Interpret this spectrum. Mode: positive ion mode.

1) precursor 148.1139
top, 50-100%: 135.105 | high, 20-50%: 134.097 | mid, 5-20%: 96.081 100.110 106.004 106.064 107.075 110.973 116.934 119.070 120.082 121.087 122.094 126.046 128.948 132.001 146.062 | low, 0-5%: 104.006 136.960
Mass differences fit C2H4 to 120.082. Formula candidates: C10H14N+, score 0.54. Top candidate: [M+H]+ of C10H13N. If C10H14N+: assigned ions: 134.097 C9H12N+, 120.082 C8H10N+, 106.064 C7H8N+, 96.081 C6H10N+. Retention 87 s.

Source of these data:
Organism or sample type: Streptococcus mutans
Mass spectrometer: maXis
Material: biofilm extract
Data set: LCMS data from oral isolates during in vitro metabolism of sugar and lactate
Keywords: oral bacteria
Accession: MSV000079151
